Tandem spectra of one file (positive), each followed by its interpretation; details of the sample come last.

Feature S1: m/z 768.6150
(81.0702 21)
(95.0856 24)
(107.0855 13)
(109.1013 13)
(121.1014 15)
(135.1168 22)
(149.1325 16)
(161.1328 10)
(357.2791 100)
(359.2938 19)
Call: Tentatively CC(CCC(=O)O)C1CCC2C3CCC4CC(OC(=O)CCC(C)C5CCC6C7C(O)CC8CC(O)CCC8(C)C7CCC56C)CCC4(C)C3CCC12C or a related isomer (C48H78O6, [M+NH4]+). Estimated probability 0.52. RT = 13.1 min.
Possible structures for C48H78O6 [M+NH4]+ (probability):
  CC(CCC(=O)O)C1CCC2C3CCC4CC(OC(=O)CCC(C)C5CCC6C7C(O)CC8CC(O)CCC8(C)C7CCC56C)CCC4(C)C3CCC12C (6%)
  CC(CCC(=O)O)C1CCC2C3CCC4CC(OC(=O)CCC(C)C5CCC6C7CC(O)C8CC(O)CCC8(C)C7CCC56C)CCC4(C)C3CCC12C (5%)
  CC(CCC(=O)OC1CCC2(C)C(C1)CC(O)C1C2CCC2(C)C(C(C)CCC(=O)O)CCC12)C1CCC2C3C(O)CC4CCCCC4(C)C3CCC12C (4%)
  other (85%)
Peak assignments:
  m/z 81.0702 C6H9+
  m/z 95.0856 C7H11+
  m/z 107.0855 C8H11+
  m/z 109.1013 C8H13+
  m/z 149.1325 C11H17+
  m/z 161.1328 C12H17+
  m/z 357.2791 C24H37O2+
  m/z 359.2938 C24H39O2+

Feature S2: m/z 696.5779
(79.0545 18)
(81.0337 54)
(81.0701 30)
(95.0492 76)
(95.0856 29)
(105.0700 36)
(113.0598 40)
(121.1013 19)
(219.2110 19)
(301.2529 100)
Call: Tentative composition C41H78NO7+. Estimated probability 0.65. RT = 13.4 min.
Peak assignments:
  m/z 79.0545 C6H7+
  m/z 81.0337 C5H5O+
  m/z 81.0701 C6H9+
  m/z 95.0492 C6H7O+
  m/z 95.0856 C7H11+
  m/z 105.0700 C8H9+
  m/z 113.0598 C6H9O2+
  m/z 219.2110 C16H27+
  m/z 301.2529 C21H33O+

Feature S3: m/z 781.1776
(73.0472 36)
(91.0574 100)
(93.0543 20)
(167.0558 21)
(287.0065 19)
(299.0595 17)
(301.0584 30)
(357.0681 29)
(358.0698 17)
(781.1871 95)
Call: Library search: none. Formula: undetermined. By mass alone: 93.0543 C3H9O3+. RT = 13.2 min

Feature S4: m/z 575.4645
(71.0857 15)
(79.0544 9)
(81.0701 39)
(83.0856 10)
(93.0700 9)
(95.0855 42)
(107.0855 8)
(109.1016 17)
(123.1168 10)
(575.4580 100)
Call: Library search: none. Formula candidates: C31H63N2O7+ 0.22. By mass alone: 109.1016 C8H13+, 107.0855 C8H11+, 95.0855 C7H11+, 93.0700 C7H9+, 83.0856 C6H11+, 81.0701 C6H9+, 79.0544 C6H7+, 71.0857 C5H11+. RT = 13.3 min

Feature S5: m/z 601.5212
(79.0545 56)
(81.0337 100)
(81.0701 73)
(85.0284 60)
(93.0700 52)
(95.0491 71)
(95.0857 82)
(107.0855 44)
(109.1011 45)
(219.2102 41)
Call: Tentative composition C39H69O4+. A better scan would help confirm this. Estimated probability 0.75. RT = 13.4 min.
Peak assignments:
  m/z 79.0545 C6H7+
  m/z 81.0337 C5H5O+
  m/z 81.0701 C6H9+
  m/z 85.0284 C4H5O2+
  m/z 93.0700 C7H9+
  m/z 95.0491 C6H7O+
  m/z 95.0857 C7H11+
  m/z 107.0855 C8H11+
  m/z 109.1011 C8H13+
  m/z 219.2102 C16H27+

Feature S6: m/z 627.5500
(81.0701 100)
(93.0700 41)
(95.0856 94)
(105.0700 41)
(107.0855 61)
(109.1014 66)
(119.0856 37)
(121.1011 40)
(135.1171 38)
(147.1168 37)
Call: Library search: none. Formula candidates: C45H71O+ 0.75. Under C45H71O+: fragments: 147.1168 C11H15+, 119.0856 C9H11+, 109.1014 C8H13+, 107.0855 C8H11+, 105.0700 C8H9+, 95.0856 C7H11+, 93.0700 C7H9+, 81.0701 C6H9+. RT = 13.3 min

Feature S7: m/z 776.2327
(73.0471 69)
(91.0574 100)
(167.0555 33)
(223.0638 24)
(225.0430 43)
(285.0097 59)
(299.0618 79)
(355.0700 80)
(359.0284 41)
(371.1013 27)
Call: Likely siloxane background ion. Estimated probability 0.95. RT = 13.1 min

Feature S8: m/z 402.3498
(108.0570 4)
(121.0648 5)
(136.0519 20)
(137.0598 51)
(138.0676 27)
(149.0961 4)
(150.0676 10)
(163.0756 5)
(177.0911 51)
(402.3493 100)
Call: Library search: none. Formula: undetermined. By mass alone: 149.0961 C10H13O+, 137.0598 C8H9O2+, 121.0648 C8H9O+. RT = 13.4 min

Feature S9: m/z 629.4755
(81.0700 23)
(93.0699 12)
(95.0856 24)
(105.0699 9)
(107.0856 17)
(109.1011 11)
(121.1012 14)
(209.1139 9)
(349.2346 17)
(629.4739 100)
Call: Tentative composition C37H66NaO6+. RT = 13.2 min.
Peak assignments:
  m/z 81.0700 C6H9+
  m/z 93.0699 C7H9+
  m/z 95.0856 C7H11+
  m/z 105.0699 C8H9+
  m/z 107.0856 C8H11+
  m/z 109.1011 C8H13+
  m/z 349.2346 C19H34NaO4+
  m/z 629.4739 C37H66NaO6+ (precursor)

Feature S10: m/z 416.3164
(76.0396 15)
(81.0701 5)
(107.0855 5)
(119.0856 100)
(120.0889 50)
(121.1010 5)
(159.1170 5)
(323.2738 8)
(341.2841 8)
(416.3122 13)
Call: Tentatively Glycolithocholic acid, CC(CCC(=O)NCC(=O)O)C1CCC2C3CCC4CC(O)CCC4(C)C3CCC12C (C26H43NO4, [M+H-H2O]+). Likely class: Steroids and steroid derivatives. Estimated probability 0.60. RT = 13.1 min.
Possible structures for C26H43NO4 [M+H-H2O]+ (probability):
  Glycolithocholic acid, CC(CCC(=O)NCC(=O)O)C1CCC2C3CCC4CC(O)CCC4(C)C3CCC12C (60%)
  other (40%)
Peak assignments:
  m/z 76.0396 C2H6NO2+
  m/z 81.0701 C6H9+
  m/z 107.0855 C8H11+
  m/z 119.0856 C9H11+
  m/z 159.1170 C12H15+
  m/z 323.2738 C24H35+
  m/z 341.2841 C24H37O+
  m/z 416.3122 C26H42NO3+ (precursor)

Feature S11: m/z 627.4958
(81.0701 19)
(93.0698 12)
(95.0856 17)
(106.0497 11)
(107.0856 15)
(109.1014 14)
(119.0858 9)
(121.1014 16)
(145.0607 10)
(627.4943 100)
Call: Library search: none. Formula candidates: C35H67N2O7+ 0.41. By mass alone: 145.0607 C5H9N2O3+, 119.0858 C9H11+, 109.1014 C8H13+, 107.0856 C8H11+, 106.0497 C3H8NO3+, 95.0856 C7H11+, 93.0698 C7H9+, 81.0701 C6H9+. RT = 13.1 min

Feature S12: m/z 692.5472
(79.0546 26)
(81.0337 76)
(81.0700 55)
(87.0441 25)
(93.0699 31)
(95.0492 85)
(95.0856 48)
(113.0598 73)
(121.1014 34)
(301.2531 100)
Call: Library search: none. Formula candidates: C41H74NO7+ 0.89. If right, neutral C41H73NO7, [M+H]+. Under C41H74NO7+: main product ions: 301.2531 C21H33O+, 113.0598 C6H9O2+, 95.0856 C7H11+, 95.0492 C6H7O+, 93.0699 C7H9+, 87.0441 C4H7O2+, 81.0700 C6H9+, 81.0337 C5H5O+, 79.0546 C6H7+. RT = 13.2 min

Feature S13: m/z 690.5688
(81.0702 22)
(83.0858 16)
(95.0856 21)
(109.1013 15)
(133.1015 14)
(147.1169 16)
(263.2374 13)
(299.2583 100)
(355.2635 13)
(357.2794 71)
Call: Likely formula C42H72O6 ([M+NH4]+, ion C42H76NO6+). Estimated probability 0.74. RT = 13.1 min.
Peak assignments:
  m/z 81.0702 C6H9+
  m/z 83.0858 C6H11+
  m/z 95.0856 C7H11+
  m/z 109.1013 C8H13+
  m/z 147.1169 C11H15+
  m/z 263.2374 C18H31O+
  m/z 299.2583 C18H35O3+
  m/z 355.2635 C24H35O2+
  m/z 357.2794 C24H37O2+

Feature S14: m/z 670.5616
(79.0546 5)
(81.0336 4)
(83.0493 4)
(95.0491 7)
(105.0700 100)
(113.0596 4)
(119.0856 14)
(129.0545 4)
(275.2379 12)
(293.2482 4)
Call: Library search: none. Formula candidates: C39H76NO7+ 0.86. If right, neutral C39H75NO7, [M+H]+. Under C39H76NO7+: main product ions: 293.2482 C19H33O2+, 275.2379 C19H31O+, 129.0545 C6H9O3+, 119.0856 C9H11+, 113.0596 C6H9O2+, 105.0700 C8H9+, 95.0491 C6H7O+, 83.0493 C5H7O+, 81.0336 C5H5O+, 79.0546 C6H7+. RT = 13.4 min

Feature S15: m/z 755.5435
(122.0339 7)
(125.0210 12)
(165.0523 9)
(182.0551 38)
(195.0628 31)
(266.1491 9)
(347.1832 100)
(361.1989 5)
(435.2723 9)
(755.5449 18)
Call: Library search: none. Formula candidates: C44H76NaO8+ 0.13. RT = 13.2 min

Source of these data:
The study covers: Homo sapiens, Solanum lycopersicum
Instrument: Q Exactive
Material: mixture of extracts
Method: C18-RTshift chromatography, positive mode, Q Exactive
Extract: 70/30 methanol/water, SPE
Group: mixture percent fecal 1_fecal 2_tomato_serum: 40_20_20_20
Project: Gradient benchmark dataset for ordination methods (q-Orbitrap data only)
Keywords: non-targeted LC-MS/MS, metabolomics, Benchmarking dataset, Gradient benchmarking dataset
